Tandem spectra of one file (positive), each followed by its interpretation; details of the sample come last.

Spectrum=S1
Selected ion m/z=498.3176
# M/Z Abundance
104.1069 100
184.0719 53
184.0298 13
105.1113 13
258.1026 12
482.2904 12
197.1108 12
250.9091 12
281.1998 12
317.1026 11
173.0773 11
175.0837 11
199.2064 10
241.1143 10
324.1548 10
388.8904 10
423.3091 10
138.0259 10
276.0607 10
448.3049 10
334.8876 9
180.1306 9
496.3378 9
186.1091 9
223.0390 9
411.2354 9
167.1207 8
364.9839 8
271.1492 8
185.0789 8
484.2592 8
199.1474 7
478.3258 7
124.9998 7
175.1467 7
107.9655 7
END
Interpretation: Ion formula probably C23H49NO8P+. (p = 0.58). Eluted at 5.5 min.
Assigned peaks: 104.1069 C5H14NO+; 124.9998 C2H6O4P+; 175.1467 C13H19+; 184.0719 C5H15NO4P+; 185.0789 C9H13O4+; 199.1474 C15H19+; 199.2064 C13H27O+; 324.1548 C13H27NO6P+; 482.2904 C22H45NO8P+
Ranked candidates for C23H48NO8P [M+H]+: CCCCCCC(=O)OCC(COP(=O)([O-])OCC[N+](C)(C)C)OCC(O)CCCCCC (in silico) 11%; other 89%

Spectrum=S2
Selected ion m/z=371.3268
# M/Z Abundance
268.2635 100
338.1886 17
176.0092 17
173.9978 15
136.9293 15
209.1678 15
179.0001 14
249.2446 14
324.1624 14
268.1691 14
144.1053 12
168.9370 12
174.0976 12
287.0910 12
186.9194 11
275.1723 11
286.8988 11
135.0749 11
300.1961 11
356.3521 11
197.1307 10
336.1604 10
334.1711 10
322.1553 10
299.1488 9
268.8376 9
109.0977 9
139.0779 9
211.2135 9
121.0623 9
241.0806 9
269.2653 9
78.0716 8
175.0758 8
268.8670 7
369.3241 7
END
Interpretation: Ion formula probably C21H43N2O3+. A better scan would help confirm this. Much of the strong signal is not assigned to this ion. Eluted at 5.6 min.

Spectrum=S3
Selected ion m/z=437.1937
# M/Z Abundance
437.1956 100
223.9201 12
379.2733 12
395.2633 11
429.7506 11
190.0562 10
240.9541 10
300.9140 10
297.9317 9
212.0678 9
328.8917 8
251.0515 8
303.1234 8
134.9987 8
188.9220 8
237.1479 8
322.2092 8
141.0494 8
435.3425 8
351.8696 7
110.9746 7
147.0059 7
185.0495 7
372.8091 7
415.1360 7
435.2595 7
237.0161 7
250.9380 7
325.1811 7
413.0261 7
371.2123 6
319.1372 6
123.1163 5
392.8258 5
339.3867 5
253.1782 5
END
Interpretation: Ion formula probably C24H30NaO6+. Another ion of the same compound would help confirm this. Eluted at 5.7 min.

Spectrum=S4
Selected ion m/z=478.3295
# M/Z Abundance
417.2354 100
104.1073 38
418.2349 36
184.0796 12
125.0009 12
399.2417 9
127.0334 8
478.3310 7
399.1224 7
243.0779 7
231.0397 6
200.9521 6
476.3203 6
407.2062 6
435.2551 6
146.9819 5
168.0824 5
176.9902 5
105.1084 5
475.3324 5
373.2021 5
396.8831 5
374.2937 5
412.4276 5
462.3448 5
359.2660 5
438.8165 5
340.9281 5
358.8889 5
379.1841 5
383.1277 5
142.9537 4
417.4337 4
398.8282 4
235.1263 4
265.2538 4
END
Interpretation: Ion formula probably C24H49NO6P+. Much of the strong signal is not assigned to this ion. Eluted at 5.8 min.

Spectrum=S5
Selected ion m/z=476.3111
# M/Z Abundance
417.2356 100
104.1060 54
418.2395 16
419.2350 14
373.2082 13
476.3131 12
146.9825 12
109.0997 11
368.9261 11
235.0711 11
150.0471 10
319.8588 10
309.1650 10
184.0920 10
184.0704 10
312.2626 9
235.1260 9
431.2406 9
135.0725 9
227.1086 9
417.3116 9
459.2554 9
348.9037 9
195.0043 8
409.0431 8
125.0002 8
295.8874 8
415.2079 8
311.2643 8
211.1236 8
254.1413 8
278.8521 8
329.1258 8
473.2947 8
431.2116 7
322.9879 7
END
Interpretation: Likely the lipid LPC O-14:0 (C22H48NO6P, [M+Na]+). (p = 0.79). Eluted at 5.8 min.
Assigned peaks: 104.1060 C5H14NO+; 184.0920 C7H15NNaO3+; 373.2082 C17H35NaO5P+; 417.2356 C19H39NaO6P+; 417.3116 C21H47NaO4P+; 476.3131 precursor

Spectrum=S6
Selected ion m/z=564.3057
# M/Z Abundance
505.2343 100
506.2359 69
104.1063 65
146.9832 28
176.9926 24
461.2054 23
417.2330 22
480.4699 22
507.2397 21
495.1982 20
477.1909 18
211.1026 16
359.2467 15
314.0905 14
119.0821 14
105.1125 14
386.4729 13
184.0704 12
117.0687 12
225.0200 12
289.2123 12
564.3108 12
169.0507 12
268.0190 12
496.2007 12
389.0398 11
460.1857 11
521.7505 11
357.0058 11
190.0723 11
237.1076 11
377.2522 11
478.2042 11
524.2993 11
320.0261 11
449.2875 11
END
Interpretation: Likely the lipid LPC 20:5 (C28H48NO7P, [M+Na]+). (p = 0.83). Eluted at 5.8 min.
Assigned peaks: 104.1063 C5H14NO+; 169.0507 C8H9O4+; 237.1076 C11H18NaO4+; 461.2054 C23H35NaO6P+; 505.2343 C25H39NaO7P+; 564.3108 precursor

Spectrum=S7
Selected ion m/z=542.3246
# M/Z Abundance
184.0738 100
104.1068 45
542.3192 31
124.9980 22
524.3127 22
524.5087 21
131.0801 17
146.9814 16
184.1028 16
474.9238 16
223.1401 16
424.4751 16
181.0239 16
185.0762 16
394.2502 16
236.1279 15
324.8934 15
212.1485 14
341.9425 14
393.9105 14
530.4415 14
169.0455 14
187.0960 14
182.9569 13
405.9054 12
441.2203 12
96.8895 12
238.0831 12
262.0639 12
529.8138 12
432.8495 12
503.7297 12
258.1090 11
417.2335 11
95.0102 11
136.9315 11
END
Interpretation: A weak lead: LPC 20:5, C28H48NO7P, [M+H]+. Eluted at 5.9 min.

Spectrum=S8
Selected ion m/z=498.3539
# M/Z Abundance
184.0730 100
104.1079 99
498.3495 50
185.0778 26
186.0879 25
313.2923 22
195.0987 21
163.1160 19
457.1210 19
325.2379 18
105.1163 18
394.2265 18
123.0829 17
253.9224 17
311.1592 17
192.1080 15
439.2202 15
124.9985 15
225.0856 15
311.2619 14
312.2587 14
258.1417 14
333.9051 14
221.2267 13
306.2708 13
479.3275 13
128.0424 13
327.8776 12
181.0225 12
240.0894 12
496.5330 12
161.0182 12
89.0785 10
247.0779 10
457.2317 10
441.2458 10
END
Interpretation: Ion formula probably C24H53NO7P+. (p = 0.63). Eluted at 5.9 min.
Assigned peaks: 104.1079 C5H14NO+; 124.9985 C2H6O4P+; 186.0879 C5H17NO4P+; 195.0987 C11H15O3+; 221.2267 C16H29+; 225.0856 C8H18O5P+; 311.1592 C13H28O6P+; 498.3495 precursor
Ranked candidates for C24H52NO7P [M+H]+: 1-O-(1-hydroxyhexadecyl)-glycero-3-phosphocholine, CCCCCCCCCCCCCCCC(O)OCC(O)COP(=O)([O-])OCC[N+](C)(C)C 6%; CCCCCCCCCCCCCCCCOOCC(O)COP(=O)([O-])OCC[N+](C)(C)C 4%; other 90%

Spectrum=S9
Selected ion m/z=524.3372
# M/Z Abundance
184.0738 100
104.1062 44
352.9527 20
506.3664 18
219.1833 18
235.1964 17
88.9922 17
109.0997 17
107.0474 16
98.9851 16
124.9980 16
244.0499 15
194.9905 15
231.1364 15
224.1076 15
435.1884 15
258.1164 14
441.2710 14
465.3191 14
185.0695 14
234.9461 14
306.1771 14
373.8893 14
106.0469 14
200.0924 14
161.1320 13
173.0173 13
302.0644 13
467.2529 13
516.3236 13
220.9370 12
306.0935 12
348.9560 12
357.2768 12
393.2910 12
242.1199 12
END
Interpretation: Ion formula probably C25H51NO8P+. A better scan would help confirm this. Eluted at 5.9 min.

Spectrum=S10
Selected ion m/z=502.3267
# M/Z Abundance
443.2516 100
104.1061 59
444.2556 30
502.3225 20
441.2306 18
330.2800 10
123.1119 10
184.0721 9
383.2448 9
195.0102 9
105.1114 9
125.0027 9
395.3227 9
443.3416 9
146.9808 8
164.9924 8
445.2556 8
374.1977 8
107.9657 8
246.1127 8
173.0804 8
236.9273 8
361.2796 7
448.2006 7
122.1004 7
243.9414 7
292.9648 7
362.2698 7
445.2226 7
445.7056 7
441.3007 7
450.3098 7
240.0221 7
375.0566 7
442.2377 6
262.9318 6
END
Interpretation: A weak lead: LPC O-16:1, C24H50NO6P, [M+Na]+. (p = 0.58). Eluted at 6.0 min.
Assigned peaks: 104.1061 C5H14NO+; 146.9808 C2H5NaO4P+; 330.2800 C22H36NO+; 395.3227 C21H48O4P+; 443.2516 C21H41NaO6P+; 502.3225 precursor

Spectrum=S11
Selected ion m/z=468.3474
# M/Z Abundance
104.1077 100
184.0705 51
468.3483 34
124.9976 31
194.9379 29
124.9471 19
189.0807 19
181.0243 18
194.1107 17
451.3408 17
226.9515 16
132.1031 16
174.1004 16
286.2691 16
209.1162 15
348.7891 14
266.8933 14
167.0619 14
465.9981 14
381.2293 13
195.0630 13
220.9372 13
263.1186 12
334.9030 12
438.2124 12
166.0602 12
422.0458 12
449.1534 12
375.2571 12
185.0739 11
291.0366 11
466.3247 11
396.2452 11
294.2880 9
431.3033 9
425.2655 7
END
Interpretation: Ion formula probably C23H51NO6P+. A better scan would help confirm this. Eluted at 6.0 min.

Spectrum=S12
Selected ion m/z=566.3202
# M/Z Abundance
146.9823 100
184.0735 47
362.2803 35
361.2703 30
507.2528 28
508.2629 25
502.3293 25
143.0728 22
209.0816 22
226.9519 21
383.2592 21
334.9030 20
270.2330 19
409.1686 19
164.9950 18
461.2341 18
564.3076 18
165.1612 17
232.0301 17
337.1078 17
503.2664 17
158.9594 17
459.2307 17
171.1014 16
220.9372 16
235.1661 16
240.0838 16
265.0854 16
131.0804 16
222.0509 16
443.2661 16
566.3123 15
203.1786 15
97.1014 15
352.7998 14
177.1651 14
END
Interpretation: Ion formula probably C28H50NNaO7P+. A better scan would help confirm this. (p = 0.74). Eluted at 6.0 min.
Assigned peaks: 97.1014 C7H13+; 171.1014 C9H15O3+; 177.1651 C13H21+; 209.0816 C11H13O4+; 507.2528 C25H41NaO7P+

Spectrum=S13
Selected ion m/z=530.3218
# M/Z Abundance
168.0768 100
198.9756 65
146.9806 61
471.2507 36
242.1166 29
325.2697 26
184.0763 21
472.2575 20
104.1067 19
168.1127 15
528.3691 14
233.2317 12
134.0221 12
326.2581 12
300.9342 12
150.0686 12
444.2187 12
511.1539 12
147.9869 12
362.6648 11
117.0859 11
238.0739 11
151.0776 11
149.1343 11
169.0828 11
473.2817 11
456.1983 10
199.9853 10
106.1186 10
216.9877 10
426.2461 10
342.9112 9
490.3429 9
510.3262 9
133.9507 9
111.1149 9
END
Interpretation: Ion formula probably C25H50NNaO7P+. (p = 0.58). Eluted at 6.1 min.
Assigned peaks: 104.1067 C5H14NO+; 111.1149 C8H15+; 146.9806 C2H5NaO4P+; 184.0763 C12H10NO+; 471.2507 C22H41NaO7P+

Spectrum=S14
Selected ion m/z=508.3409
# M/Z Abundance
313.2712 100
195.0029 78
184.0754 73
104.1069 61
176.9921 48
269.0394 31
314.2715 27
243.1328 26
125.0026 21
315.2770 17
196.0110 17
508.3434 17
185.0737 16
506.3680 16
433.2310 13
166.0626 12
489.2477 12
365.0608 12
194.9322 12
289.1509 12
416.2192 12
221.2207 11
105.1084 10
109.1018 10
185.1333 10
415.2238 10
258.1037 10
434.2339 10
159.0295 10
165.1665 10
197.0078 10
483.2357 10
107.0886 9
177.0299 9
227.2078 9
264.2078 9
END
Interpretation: A weak lead: LPC 17:1, C25H50NO7P, [M+H]+. (p = 0.58). Eluted at 6.2 min.
Assigned peaks: 104.1069 C5H14NO+; 109.1018 C8H13+; 166.0626 C5H13NO3P+; 176.9921 C5H6O5P+; 177.0299 C6H10O4P+; 184.0754 C12H10NO+; 185.1333 C14H17+; 195.0029 C5H8O6P+; 243.1328 C9H24O5P+; 313.2712 C19H37O3+; 508.3434 precursor

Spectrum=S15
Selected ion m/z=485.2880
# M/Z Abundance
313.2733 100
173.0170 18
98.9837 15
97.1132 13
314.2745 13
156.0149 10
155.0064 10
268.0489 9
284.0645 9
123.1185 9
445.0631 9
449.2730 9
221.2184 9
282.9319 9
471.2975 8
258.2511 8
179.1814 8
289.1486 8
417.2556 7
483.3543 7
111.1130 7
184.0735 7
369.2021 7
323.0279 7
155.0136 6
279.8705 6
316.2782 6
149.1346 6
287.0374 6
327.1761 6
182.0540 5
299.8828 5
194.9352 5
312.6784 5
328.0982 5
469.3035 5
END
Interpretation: A weak lead: LPG 16:0, C22H45O9P, [M+H]+. (p = 0.69). Eluted at 6.2 min.
Assigned peaks: 98.9837 H4O4P+; 313.2733 C19H37O3+; 369.2021 C16H34O7P+; 417.2556 C18H42O8P+

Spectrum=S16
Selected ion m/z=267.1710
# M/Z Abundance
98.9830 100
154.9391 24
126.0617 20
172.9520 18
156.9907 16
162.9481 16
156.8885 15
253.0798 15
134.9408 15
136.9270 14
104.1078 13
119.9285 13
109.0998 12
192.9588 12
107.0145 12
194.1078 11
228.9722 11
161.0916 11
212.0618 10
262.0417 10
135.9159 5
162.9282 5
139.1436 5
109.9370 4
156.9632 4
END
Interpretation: Ion formula probably C12H28O4P+. A better scan would help confirm this. Much of the strong signal is not assigned to this ion. Eluted at 6.2 min.

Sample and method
Study organism: Scleractinia
Acquired on: maXis
Preparation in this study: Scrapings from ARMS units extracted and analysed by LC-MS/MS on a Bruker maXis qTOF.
Material: ARMS unit scrapings
Method: maXis qTOF LC-MS
Setting: coral reef with pH gradient, Papua New Guinea
Title: Papua New Guinea pH gradient ARMS
Tags: marine, coral, ARMS
